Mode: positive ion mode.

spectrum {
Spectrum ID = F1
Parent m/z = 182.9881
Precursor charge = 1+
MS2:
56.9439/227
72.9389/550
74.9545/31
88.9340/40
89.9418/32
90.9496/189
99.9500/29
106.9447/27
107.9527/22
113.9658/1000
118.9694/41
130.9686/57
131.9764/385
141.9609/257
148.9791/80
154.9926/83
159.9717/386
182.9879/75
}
Likely inorganic or metal-containing ion. Confidence 0.80. Elutes at 8.9 min.

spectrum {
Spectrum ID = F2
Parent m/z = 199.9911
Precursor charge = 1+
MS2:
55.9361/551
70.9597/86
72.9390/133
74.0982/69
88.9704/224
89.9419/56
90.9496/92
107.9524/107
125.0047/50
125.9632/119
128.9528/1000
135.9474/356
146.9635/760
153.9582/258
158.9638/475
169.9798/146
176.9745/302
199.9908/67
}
Likely inorganic or metal-containing ion. Confidence 0.80. Elutes at 9.0 min.

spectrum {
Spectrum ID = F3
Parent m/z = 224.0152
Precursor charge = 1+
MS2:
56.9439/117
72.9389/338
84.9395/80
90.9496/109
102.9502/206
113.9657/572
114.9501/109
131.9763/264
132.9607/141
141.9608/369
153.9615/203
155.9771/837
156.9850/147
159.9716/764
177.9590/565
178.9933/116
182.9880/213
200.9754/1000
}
Likely inorganic or metal-containing ion. Confidence 0.80. Elutes at 9.0 min.

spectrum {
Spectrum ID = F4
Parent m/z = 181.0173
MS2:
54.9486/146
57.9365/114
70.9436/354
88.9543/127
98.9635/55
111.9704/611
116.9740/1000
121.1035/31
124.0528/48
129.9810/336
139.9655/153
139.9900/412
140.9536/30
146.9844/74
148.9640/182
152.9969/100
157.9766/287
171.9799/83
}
Likely inorganic or metal-containing ion. Confidence 0.80. Elutes at 8.9 min.

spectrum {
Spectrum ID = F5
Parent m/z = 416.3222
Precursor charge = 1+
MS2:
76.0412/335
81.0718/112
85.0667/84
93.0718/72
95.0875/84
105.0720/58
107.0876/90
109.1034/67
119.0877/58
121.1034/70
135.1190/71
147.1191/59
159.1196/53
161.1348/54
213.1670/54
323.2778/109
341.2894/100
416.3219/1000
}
Tentative composition C27H43O3+. What was isolated is the M+1 isotope of that ion. Elutes at 8.9 min.

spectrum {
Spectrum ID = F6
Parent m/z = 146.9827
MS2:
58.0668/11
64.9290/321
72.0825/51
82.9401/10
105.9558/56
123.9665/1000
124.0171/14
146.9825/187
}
Likely inorganic or metal-containing ion. Confidence 0.80. Elutes at 9.0 min.

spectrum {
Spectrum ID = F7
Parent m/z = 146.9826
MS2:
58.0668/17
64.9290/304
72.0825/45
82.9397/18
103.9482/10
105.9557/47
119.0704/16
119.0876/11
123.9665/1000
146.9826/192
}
Likely inorganic or metal-containing ion. Confidence 0.80. Elutes at 8.9 min.

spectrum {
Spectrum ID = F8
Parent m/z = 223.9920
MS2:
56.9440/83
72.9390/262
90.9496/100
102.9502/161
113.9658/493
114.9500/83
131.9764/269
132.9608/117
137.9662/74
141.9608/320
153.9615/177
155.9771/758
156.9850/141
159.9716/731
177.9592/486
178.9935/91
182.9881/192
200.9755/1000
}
Likely inorganic or metal-containing ion. Confidence 0.80. Elutes at 9.1 min.

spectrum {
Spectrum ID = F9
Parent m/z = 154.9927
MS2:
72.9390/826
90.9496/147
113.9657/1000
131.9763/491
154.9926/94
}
Likely inorganic or metal-containing ion. Confidence 0.80. Elutes at 8.9 min.

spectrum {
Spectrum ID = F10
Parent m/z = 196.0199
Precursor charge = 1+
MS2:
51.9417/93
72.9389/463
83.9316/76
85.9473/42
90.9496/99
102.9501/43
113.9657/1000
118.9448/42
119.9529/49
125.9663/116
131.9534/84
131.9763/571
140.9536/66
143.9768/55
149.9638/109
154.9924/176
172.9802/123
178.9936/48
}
Likely inorganic or metal-containing ion. Confidence 0.80. Elutes at 8.9 min.

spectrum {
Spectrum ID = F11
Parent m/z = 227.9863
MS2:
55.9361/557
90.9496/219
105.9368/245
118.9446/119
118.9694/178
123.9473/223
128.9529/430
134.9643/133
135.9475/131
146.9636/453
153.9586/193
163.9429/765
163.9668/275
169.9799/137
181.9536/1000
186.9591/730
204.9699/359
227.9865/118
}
Likely inorganic or metal-containing ion. Confidence 0.80. Elutes at 9.0 min.

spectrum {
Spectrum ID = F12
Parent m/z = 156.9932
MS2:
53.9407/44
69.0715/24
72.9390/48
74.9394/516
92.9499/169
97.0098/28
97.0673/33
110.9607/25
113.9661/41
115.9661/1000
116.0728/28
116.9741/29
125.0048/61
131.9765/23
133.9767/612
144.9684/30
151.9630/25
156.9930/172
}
Likely inorganic or metal-containing ion. Confidence 0.80. Elutes at 9.0 min.

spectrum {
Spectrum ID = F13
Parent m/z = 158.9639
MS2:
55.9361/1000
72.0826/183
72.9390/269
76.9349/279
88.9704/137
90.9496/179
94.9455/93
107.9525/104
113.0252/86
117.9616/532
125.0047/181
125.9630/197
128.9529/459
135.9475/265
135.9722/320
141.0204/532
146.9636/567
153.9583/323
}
Likely inorganic or metal-containing ion. Confidence 0.80. Elutes at 9.1 min.

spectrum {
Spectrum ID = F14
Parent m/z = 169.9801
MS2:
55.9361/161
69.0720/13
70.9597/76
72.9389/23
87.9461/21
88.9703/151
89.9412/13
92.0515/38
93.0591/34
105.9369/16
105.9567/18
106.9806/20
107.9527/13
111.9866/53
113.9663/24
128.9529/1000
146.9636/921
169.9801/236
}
Likely inorganic or metal-containing ion. Confidence 0.80. Elutes at 9.0 min.

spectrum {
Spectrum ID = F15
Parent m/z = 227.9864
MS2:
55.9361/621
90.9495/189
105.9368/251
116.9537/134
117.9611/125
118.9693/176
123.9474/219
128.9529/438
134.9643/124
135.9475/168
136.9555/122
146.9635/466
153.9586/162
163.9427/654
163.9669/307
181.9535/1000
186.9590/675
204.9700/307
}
Likely inorganic or metal-containing ion. Confidence 0.80. Elutes at 8.9 min.

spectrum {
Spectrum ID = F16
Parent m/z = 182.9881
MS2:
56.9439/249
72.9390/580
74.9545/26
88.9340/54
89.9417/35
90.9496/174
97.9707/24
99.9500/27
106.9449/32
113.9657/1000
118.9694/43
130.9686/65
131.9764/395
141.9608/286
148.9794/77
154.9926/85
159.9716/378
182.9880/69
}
Likely inorganic or metal-containing ion. Confidence 0.80. Elutes at 9.0 min.

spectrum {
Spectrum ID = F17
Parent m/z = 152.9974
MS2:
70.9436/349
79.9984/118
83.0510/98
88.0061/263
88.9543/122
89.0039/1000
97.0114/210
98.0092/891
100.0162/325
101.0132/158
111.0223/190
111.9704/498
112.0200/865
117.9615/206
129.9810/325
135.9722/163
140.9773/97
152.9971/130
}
Mass differences fit NH3 to 135.9722, H2O + NH3 to 117.9615. No formula scored well. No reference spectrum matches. Elutes at 8.9 min.

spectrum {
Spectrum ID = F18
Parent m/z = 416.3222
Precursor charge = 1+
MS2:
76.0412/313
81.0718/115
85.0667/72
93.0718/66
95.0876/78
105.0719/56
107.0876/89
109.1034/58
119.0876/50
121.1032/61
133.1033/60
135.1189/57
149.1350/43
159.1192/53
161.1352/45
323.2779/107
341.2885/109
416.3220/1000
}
Tentative composition C27H43O3+. What was isolated is the M+1 isotope of that ion. Elutes at 9.0 min.

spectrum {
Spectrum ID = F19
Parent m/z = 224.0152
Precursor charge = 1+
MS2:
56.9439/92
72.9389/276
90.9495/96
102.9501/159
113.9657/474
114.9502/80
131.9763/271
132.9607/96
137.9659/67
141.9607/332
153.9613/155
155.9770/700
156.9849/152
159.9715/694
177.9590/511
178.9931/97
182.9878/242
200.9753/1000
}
Likely inorganic or metal-containing ion. Confidence 0.80. Elutes at 8.9 min.

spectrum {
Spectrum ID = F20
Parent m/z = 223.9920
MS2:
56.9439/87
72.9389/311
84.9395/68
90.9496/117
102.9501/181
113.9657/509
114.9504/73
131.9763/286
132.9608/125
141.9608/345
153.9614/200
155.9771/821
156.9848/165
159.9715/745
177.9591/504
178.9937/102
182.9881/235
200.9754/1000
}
Likely inorganic or metal-containing ion. Confidence 0.80. Elutes at 8.9 min.

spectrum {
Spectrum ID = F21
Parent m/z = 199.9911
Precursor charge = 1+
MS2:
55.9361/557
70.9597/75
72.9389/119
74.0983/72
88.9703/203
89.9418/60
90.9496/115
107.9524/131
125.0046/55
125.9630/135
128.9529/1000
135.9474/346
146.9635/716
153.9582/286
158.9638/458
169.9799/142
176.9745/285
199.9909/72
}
Likely inorganic or metal-containing ion. Confidence 0.80. Elutes at 8.9 min.

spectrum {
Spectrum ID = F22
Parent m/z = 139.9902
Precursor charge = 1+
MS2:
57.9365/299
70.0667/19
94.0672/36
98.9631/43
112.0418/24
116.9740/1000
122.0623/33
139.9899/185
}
Likely inorganic or metal-containing ion. Confidence 0.80. Elutes at 9.0 min.

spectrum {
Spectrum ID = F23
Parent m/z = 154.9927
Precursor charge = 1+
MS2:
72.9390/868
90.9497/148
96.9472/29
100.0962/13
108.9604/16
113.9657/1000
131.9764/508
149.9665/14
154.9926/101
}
Likely inorganic or metal-containing ion. Confidence 0.80. Elutes at 9.0 min.

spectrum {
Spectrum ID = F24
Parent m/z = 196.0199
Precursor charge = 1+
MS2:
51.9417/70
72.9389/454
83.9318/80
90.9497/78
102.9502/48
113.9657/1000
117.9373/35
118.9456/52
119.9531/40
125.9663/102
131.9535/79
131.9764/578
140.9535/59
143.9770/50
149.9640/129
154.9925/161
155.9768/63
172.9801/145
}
Likely inorganic or metal-containing ion. Confidence 0.80. Elutes at 9.0 min.

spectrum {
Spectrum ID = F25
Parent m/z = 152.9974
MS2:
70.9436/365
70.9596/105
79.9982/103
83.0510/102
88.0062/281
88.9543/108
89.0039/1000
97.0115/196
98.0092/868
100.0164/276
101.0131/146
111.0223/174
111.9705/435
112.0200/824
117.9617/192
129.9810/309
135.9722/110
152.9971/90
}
Mass differences fit NH3 to 135.9722, H2O + NH3 to 117.9617. No formula scored well. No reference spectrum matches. Elutes at 9.0 min.

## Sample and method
Source: Homo sapiens
Study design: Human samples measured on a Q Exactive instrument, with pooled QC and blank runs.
This injection: method: Q Exactive
Study: data grenoble-08-06-2020-blabla
Accession: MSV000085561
